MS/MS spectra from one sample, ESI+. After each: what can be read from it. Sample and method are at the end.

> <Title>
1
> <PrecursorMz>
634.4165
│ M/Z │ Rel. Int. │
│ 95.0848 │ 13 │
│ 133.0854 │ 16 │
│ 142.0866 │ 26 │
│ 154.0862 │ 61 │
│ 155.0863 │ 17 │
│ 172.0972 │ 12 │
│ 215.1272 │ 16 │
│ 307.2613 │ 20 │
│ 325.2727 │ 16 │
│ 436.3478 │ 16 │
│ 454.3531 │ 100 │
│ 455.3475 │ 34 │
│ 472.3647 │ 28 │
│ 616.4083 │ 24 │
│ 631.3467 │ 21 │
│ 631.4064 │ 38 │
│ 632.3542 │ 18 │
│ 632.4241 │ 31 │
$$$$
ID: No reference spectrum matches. No formula scored well. Losses from the precursor: C6H12O6 to 454.3531. Small ions: 154.0862 C8H12NO2+. Eluted at 349 s.

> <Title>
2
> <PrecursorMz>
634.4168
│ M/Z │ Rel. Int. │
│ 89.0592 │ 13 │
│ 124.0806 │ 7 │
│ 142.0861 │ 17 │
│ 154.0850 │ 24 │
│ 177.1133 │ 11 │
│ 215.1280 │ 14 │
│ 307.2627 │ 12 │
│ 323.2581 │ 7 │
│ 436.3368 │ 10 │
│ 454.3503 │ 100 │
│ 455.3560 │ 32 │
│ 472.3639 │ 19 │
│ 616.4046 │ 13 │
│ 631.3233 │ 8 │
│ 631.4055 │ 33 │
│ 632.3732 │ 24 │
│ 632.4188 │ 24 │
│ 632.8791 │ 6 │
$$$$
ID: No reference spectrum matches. No formula scored well. Losses from the precursor: H2O to 616.4046, C6H10O5 to 472.3639. Small ions: 142.0861 C7H12NO2+, 89.0592 C4H9O2+. Eluted at 350 s.

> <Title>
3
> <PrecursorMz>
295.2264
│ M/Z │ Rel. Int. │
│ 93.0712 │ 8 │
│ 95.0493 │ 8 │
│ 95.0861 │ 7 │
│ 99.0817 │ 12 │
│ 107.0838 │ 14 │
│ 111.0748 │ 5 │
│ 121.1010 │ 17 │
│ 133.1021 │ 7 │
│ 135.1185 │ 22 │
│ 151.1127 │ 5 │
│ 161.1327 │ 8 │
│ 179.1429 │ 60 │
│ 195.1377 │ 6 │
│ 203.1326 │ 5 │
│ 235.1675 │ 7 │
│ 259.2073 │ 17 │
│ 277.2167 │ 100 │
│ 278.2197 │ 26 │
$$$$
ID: Composition C18H31O3+; not identified further. This scan alone may not settle the call. Eluted at 351 s.
Assigned peaks: 277.2167 C18H29O2+ (loss of H2O); 195.1377 C12H19O2+; 179.1429 C12H19O+; 161.1327 C12H17+; 121.1010 C9H13+; 95.0861 C7H11+; 95.0493 C6H7O+

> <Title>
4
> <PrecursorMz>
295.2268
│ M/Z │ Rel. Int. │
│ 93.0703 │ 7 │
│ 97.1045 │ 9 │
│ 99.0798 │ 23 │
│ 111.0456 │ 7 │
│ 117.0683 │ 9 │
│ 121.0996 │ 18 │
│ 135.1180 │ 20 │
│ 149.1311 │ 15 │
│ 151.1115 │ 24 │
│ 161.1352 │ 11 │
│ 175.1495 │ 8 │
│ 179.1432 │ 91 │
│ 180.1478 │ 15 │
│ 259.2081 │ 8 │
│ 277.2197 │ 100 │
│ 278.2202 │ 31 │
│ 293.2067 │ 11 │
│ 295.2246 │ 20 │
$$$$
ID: Composition C18H31O3+; not identified further. This scan alone may not settle the call. Eluted at 352 s.

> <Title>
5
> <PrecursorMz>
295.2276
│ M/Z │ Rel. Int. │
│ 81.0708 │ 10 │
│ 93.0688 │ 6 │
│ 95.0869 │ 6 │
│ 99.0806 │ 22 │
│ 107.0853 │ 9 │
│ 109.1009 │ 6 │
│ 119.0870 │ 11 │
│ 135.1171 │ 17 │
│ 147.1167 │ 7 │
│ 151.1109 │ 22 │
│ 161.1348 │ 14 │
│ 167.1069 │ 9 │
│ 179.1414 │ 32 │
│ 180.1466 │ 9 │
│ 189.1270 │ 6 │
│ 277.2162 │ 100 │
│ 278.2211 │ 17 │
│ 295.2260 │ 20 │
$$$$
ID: Ion formula probably C18H31O3+. This scan alone may not settle the call. Eluted at 353 s.
Assigned peaks: 295.2260 precursor; 277.2162 C18H29O2+ (loss of H2O); 167.1069 C10H15O2+; 151.1109 C10H15O+; 147.1167 C11H15+; 135.1171 C10H15+; 109.1009 C8H13+; 107.0853 C8H11+; 99.0806 C6H11O+

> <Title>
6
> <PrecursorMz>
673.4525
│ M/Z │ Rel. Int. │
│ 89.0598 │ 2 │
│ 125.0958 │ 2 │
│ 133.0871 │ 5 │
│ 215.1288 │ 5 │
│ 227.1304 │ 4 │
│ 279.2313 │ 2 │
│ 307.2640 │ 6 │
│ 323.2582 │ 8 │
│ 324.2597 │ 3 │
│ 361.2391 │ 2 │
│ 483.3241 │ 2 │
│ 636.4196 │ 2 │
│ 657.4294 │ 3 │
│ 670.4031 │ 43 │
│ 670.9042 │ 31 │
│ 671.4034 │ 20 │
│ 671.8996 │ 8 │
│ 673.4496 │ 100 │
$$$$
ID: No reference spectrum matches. No formula scored well. Small ions: 125.0958 C8H13O+, 89.0598 C4H9O2+. Eluted at 354 s.

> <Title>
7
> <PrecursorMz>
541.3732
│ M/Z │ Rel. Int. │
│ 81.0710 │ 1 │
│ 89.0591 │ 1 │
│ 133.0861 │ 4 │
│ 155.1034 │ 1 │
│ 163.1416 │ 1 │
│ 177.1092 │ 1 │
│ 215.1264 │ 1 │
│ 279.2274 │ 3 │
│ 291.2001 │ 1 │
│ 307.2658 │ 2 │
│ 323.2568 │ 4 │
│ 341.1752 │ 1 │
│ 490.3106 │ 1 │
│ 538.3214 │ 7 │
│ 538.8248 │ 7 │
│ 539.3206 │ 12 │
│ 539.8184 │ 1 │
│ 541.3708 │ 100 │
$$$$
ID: Ion formula probably C30H53O8+. Eluted at 355 s.

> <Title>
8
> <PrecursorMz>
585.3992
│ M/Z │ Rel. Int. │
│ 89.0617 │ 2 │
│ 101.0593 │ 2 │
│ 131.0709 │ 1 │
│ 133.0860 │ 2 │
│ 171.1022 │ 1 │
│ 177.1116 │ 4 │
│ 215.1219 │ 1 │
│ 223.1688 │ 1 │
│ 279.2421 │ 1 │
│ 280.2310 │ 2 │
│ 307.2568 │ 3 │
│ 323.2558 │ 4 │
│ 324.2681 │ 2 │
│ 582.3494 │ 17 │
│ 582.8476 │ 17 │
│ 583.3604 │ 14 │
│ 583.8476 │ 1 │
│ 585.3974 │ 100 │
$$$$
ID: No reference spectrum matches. No formula scored well. Small ions: 101.0593 C5H9O2+. Eluted at 356 s.

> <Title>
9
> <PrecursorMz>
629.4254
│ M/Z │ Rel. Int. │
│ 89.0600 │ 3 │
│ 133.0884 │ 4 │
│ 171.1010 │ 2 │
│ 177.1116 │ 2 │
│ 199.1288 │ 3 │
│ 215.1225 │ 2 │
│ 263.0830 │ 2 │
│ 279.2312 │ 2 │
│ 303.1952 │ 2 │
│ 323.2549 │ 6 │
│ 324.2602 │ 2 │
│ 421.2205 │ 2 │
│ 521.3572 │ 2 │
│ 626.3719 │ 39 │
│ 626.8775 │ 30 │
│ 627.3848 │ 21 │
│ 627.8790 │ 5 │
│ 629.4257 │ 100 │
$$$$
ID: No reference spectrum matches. No formula scored well. Small ions: 171.1010 C9H15O3+, 89.0600 C4H9O2+. Eluted at 356 s.

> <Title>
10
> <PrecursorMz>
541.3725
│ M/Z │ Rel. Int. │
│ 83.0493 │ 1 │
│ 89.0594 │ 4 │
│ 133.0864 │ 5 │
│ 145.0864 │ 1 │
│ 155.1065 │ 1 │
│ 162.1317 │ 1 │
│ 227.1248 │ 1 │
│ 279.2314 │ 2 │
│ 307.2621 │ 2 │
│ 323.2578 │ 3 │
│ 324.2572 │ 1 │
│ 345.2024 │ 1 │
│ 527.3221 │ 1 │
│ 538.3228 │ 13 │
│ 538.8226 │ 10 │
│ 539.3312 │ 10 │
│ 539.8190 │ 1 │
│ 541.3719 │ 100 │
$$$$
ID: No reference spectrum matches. No formula scored well. Small ions: 155.1065 C9H15O2+, 89.0594 C4H9O2+, 83.0493 C5H7O+. Eluted at 357 s.

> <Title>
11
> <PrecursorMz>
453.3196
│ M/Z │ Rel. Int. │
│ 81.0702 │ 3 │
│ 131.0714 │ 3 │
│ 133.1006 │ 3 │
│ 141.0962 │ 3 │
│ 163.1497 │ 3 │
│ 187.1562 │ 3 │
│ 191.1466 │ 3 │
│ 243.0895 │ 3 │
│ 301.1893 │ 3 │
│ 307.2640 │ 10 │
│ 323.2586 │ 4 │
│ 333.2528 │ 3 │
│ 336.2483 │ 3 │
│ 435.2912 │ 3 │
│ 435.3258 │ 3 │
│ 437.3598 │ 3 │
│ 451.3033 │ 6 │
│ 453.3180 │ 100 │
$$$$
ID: Ion formula probably C24H46NaO6+. This scan alone may not settle the call. Eluted at 357 s.

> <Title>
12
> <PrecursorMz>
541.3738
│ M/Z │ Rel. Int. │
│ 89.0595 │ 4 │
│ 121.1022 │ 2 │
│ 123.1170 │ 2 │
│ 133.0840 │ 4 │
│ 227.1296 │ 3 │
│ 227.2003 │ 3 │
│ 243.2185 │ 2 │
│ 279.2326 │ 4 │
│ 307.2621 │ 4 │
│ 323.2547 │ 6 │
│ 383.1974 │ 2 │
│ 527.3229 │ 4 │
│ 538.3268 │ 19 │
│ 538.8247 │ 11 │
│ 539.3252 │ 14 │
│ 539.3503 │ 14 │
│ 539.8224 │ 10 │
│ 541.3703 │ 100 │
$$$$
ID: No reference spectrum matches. No formula scored well. Small ions: 123.1170 C9H15+, 89.0595 C4H9O2+. Eluted at 358 s.

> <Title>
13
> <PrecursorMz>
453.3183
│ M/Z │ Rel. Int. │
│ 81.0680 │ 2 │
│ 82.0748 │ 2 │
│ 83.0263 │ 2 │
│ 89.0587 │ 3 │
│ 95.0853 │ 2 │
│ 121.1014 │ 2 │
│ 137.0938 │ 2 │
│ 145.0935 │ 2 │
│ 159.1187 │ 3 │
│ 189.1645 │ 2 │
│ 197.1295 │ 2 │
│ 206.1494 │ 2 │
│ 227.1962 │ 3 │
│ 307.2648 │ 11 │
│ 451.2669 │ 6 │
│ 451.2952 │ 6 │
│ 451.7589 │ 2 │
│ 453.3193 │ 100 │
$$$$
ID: Ion formula probably C24H46NaO6+. This scan alone may not settle the call. Eluted at 360 s.

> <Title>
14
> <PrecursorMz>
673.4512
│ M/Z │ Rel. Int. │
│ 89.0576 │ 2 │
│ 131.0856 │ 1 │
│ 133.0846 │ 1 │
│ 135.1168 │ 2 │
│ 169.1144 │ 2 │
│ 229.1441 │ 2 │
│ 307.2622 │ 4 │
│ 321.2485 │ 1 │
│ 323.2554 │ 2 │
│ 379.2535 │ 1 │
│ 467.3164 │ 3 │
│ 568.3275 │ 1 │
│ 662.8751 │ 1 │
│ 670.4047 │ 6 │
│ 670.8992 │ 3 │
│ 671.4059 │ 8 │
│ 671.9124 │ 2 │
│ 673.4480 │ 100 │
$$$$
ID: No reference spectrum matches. No formula scored well. Small ions: 135.1168 C10H15+, 131.0856 C10H11+. Eluted at 361 s.

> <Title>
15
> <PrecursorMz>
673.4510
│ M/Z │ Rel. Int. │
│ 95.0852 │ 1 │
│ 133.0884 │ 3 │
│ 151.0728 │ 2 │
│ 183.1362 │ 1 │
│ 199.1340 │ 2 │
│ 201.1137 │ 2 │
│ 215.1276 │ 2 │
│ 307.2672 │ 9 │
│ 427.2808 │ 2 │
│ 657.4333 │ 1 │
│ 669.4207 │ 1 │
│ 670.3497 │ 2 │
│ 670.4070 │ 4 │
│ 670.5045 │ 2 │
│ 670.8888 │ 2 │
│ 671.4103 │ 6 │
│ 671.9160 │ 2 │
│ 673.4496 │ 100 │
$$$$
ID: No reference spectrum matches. No formula scored well. Small ions: 95.0852 C7H11+. Eluted at 362 s.

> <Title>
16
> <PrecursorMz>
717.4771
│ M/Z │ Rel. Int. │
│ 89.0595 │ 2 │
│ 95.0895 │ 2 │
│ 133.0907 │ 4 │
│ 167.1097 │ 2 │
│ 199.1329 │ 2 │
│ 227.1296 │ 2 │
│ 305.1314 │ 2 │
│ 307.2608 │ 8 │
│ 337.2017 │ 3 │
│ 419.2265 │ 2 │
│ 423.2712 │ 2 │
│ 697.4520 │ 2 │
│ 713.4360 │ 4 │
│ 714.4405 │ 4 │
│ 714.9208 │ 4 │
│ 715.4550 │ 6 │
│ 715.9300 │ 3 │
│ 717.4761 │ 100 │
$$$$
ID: Ion formula probably C36H70NaO12+. This spectrum alone may not be enough to confirm it. Eluted at 363 s.

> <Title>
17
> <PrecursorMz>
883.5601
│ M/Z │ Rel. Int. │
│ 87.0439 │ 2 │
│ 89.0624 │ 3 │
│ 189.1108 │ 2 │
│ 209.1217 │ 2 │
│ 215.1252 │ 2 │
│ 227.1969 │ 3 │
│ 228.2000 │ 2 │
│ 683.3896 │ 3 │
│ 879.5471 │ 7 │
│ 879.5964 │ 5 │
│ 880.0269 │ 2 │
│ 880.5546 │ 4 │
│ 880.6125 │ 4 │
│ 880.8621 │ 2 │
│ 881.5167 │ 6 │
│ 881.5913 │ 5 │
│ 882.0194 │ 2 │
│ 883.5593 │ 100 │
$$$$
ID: Composition C42H84NaO17+; not identified further. Another ion of the same compound would help confirm this. Eluted at 364 s.

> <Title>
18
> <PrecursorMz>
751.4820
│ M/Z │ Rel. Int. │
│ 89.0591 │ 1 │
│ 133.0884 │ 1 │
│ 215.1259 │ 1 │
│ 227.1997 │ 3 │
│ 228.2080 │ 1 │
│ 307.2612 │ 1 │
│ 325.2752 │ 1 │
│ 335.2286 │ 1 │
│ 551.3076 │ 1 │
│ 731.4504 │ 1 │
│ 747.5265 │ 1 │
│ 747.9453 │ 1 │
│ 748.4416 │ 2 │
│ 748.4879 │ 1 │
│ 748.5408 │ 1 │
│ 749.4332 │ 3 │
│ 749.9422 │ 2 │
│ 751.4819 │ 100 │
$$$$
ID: Ion formula probably C36H72NaO14+. This scan alone may not settle the call. Eluted at 365 s.

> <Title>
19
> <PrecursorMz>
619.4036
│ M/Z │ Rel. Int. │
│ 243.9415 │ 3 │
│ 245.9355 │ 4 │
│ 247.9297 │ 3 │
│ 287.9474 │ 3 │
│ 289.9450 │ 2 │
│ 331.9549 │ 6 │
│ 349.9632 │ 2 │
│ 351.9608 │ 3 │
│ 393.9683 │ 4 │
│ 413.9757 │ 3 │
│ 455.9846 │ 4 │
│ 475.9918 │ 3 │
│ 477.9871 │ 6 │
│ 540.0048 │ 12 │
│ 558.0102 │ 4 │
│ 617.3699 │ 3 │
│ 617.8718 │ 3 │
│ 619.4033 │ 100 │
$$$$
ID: Ion formula probably C30H60NaO11+. This scan alone may not settle the call. Eluted at 365 s.

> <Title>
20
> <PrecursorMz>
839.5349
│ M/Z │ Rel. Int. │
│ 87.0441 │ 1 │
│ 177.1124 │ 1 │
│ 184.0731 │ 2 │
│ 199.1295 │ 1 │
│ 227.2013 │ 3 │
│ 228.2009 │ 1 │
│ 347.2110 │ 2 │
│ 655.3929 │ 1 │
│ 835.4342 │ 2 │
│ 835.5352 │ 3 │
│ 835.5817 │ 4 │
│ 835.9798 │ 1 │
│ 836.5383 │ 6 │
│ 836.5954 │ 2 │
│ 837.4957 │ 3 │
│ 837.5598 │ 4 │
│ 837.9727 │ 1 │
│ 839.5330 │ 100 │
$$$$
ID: Ion formula probably C40H80NaO16+. Another ion of the same compound would help confirm this. Eluted at 365 s.

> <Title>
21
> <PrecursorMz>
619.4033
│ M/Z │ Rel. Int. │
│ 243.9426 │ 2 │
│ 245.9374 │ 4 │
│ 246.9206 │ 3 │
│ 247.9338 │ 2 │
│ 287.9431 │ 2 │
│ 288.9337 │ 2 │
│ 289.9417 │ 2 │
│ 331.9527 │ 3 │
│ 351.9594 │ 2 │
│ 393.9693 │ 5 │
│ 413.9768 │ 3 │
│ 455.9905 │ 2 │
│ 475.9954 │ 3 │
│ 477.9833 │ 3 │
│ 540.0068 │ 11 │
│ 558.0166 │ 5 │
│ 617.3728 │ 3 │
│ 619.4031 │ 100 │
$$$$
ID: Composition C30H60NaO11+; not identified further. This scan alone may not settle the call. Eluted at 365 s.

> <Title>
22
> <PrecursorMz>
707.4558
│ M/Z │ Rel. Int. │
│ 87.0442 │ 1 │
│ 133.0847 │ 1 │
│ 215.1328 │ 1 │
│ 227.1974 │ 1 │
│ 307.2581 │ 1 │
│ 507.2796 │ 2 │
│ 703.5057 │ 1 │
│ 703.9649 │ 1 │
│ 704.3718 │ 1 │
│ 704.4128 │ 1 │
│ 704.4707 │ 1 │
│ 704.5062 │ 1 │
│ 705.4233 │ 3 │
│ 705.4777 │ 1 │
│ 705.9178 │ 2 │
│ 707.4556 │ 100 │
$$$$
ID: Ion formula probably C34H68NaO13+. This scan alone may not settle the call. Eluted at 365 s.

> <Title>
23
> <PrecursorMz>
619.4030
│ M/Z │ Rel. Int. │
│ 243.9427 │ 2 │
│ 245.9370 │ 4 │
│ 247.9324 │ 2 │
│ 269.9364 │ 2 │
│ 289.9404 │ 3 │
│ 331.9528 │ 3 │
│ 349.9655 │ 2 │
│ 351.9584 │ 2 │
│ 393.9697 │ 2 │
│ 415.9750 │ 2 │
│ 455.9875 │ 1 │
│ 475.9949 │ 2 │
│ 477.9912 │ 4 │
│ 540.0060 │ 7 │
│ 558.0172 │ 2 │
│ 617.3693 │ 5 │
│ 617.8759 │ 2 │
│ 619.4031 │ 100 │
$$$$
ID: Ion formula probably C30H60NaO11+. This scan alone may not settle the call. Eluted at 366 s.

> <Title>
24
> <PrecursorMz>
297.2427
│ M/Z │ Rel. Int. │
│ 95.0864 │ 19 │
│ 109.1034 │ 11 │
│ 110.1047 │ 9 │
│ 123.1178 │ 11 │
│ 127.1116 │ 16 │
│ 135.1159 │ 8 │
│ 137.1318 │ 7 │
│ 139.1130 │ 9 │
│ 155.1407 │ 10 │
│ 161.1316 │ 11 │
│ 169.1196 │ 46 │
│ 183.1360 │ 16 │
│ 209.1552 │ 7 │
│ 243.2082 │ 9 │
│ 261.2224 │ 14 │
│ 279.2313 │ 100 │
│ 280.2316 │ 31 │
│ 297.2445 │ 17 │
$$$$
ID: Composition C18H33O3+; not identified further. This scan alone may not settle the call. Eluted at 369 s.
Assigned peaks: 297.2445 precursor; 279.2313 C18H31O2+ (loss of H2O); 161.1316 C12H17+; 137.1318 C10H17+; 135.1159 C10H15+; 127.1116 C8H15O+; 95.0864 C7H11+

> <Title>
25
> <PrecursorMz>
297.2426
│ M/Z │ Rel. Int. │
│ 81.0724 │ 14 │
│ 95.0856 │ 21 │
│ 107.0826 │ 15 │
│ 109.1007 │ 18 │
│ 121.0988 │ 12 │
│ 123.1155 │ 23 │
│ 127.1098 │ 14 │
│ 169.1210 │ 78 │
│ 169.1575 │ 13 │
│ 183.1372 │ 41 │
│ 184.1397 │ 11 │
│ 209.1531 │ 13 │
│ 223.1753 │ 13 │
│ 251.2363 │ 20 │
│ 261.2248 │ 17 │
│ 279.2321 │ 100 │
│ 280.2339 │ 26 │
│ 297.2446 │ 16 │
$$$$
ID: Composition C18H33O3+; not identified further. This scan alone may not settle the call. Eluted at 369 s.
